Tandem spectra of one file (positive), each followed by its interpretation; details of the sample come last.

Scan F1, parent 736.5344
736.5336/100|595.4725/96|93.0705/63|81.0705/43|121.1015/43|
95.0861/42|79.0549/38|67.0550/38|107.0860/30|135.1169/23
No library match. Formula candidates: C42H74NO9+ 0.48. By mass alone: 135.1169 C10H15+, 121.1015 C9H13+, 107.0860 C8H11+, 95.0861 C7H11+, 93.0705 C7H9+, 81.0705 C6H9+, 79.0549 C6H7+, 67.0550 C5H7+. Retention time: 7.4 min.

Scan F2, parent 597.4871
81.0705/100 <C6H9+>|67.0549/84 <C5H7+>|95.0862/73 <C7H11+>|93.0704/56 <C7H9+>|79.0549/45 <C6H7+>|
597.4900/42 <precursor>|107.0859/40 <C8H11+>|121.1014/38 <C9H13+>|109.1016/37 <C8H13+>|69.0706/26 <C5H9+>
Best ion formula, uncertain: C39H65O4+. Retention time: 8.0 min.

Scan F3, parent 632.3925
491.3726/100|109.1016/63 <C8H13+>|67.0549/44 <C5H7+>|81.0704/22 <C6H9+>|95.0862/21 <C7H11+>|
180.1389/10 <C11H18NO+>|173.1176/9 <C9H17O3+>|93.0705/8 <C7H9+>|155.1066/7 <C9H15O2+>|306.2825/6
Composition C32H59NO9P+; not identified further. Likely class: Glycerophospholipids. Estimated probability 0.96. Retention time: 5.7 min.

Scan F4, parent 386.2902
148.0606/100 <C5H10NO4+>|130.0500/83 <C5H8NO3+>|84.0449/45 <C4H6NO+>|102.0554/24 <C4H8NO2+>|57.0709/7 <C4H9+>|
91.8996/6|217.8009/6|78.0925/6|55.0455/5
Likely N-Palmitoyl glutamic acid, CCCCCCCCCCCCCCCC(=O)NC(CCC(=O)O)C(=O)O or a close isomer (C21H39NO5, [M+H]+). Likely class: Carboxylic acids and derivatives. Estimated probability 0.90. Retention time: 5.7 min.
Chance of each structure for C21H39NO5 [M+H]+: 90% N-Palmitoyl glutamic acid, CCCCCCCCCCCCCCCC(=O)NC(CCC(=O)O)C(=O)O | 10% not listed

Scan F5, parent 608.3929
467.3726/100|109.1015/47 <C8H13+>|67.0551/25 <C5H7+>|57.0706/15 <C4H9+>|173.1175/14 <C9H17O3+>|
198.1495/11 <C11H20NO2+>|95.0861/10 <C7H11+>|71.0863/9 <C5H11+>|308.2598/8 <C19H34NO2+>|313.2767/7
Composition C30H59NO9P+; not identified further. Likely class: Glycerophospholipids. Estimated probability 0.99. Retention time: 5.9 min.

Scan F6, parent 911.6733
317.2087/100 <C18H30NaO3+>|67.0550/27 <C5H7+>|93.0704/26 <C7H9+>|79.0548/24 <C6H7+>|81.0706/23 <C6H9+>|
107.0860/22 <C8H11+>|95.0860/18 <C7H11+>|633.4492/17 <C39H62NaO5+>|121.1015/17 <C9H13+>|109.1014/12 <C8H13+>
Best ion formula, uncertain: C57H92NaO7+. Retention time: 9.5 min.

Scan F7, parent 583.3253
155.0104/100 <C3H8O5P+>|341.3050/87 <C21H41O3+>|98.9850/28 <H4O4P+>|57.0709/21 <C4H9+>|71.0864/17 <C5H11+>|
83.0864/14 <C6H11+>|308.2230/13|95.0862/12 <C7H11+>|109.1015/11 <C8H13+>|97.1024/9 <C7H13+>
Probably LPI 18:0, C27H53O12P, as [M+H-H2O]+. Estimated probability 0.80. Retention time: 5.5 min.

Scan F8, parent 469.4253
469.4257/100 <precursor>|57.0707/58 <C4H9+>|69.0706/55 <C5H9+>|83.0862/53 <C6H11+>|71.0862/52 <C5H11+>|
97.1017/43 <C7H13+>|95.0860/29 <C7H11+>|85.1017/27 <C6H13+>|81.0705/24 <C6H9+>|109.1015/23 <C8H13+>
Probably MG 26:1, C29H56O4, as [M+H]+. Estimated probability 0.84. Retention time: 7.2 min.

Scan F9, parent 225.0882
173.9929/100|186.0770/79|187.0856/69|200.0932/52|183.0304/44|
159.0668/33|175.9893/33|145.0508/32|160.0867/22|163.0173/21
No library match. No confident formula. Retention time: 10.1 min.

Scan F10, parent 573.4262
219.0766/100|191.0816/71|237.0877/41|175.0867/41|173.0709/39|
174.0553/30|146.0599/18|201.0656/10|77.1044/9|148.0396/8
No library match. Formula candidates: C34H57N2O5+ 0.69. If C34H57N2O5+: peaks explained: 237.0877 C11H13N2O4+, 219.0766 C11H11N2O3+, 201.0656 C11H9N2O2+, 191.0816 C10H11N2O2+, 175.0867 C10H11N2O+, 174.0553 C10H8NO2+, 173.0709 C10H9N2O+, 148.0396 C8H6NO2+, 146.0599 C9H8NO+. Retention time: 7.2 min.

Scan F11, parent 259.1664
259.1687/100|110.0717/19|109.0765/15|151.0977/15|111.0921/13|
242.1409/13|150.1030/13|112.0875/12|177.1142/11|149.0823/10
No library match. Formula candidates: C13H19N6+ 0.23. Mass differences fit NH3 to 242.1409. By mass alone: 150.1030 C8H12N3+, 112.0875 C5H10N3+, 111.0921 C6H11N2+, 110.0717 C5H8N3+, 109.0765 C6H9N2+. Retention time: 10.2 min.

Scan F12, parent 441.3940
441.3938/100 <precursor>|57.0707/82 <C4H9+>|83.0862/68 <C6H11+>|69.0706/67 <C5H9+>|71.0863/57 <C5H11+>|
97.1017/47 <C7H13+>|85.1017/35 <C6H13+>|95.0861/33 <C7H11+>|81.0705/33 <C6H9+>|55.0550/32 <C4H7+>
A weak lead: MG 24:1, C27H52O4, [M+H]+. Estimated probability 0.67. Retention time: 7.0 min.

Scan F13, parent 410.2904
148.0604/100 <C5H10NO4+>|130.0501/88 <C5H8NO3+>|102.0554/43 <C4H8NO2+>|84.0451/37 <C4H6NO+>|95.0861/18 <C7H11+>|
81.0706/16 <C6H9+>|109.1011/8 <C8H13+>|97.9457/6|64.9943/6|67.0550/5 <C5H7+>
Likely formula C23H39NO5 ([M+H]+, ion C23H40NO5+). Likely class: Carboxylic acids and derivatives. Estimated probability 0.98. Retention time: 5.6 min.

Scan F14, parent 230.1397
230.1409/100 <precursor>|148.0868/25 <C8H10N3+>|189.1138/13 <C10H13N4+>|137.1687/5|96.0310/5
Best ion formula, uncertain: C12H16N5+. Estimated probability 0.83. Retention time: 9.8 min.

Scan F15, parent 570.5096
60.0452/100 <C2H6NO+>|262.2530/76 <C18H32N+>|552.4983/66 <C34H66NO4+>|280.2641/37 <C18H34NO+>|298.2737/23|
95.0860/21 <C7H11+>|81.0704/19 <C6H9+>|534.4893/15 <C34H64NO3+>|263.2374/13 <C18H31O+>|119.0860/13 <C9H11+>
Likely formula C34H67NO5 ([M+H]+, ion C34H68NO5+). Estimated probability 0.97. Retention time: 7.2 min.

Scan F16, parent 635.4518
177.0547/100 <C10H9O3+>|145.0287/26 <C9H5O2+>|375.1083/6|244.8895/6|91.1010/6|
86.9461/5|121.0995/5|51.9545/5
Best ion formula, uncertain: C37H63O8+. Estimated probability 0.84. Retention time: 7.4 min.
Chance of each structure for C37H62O8 [M+H]+: 22% COc1cc(C=CC(=O)OCCCCCCCCCCCCCCCCCCCCCCCC(=O)OCC(O)CO)ccc1O | 78% not listed

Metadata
Organism listed for the study: Homo sapiens
Instrument: Q Exactive
Study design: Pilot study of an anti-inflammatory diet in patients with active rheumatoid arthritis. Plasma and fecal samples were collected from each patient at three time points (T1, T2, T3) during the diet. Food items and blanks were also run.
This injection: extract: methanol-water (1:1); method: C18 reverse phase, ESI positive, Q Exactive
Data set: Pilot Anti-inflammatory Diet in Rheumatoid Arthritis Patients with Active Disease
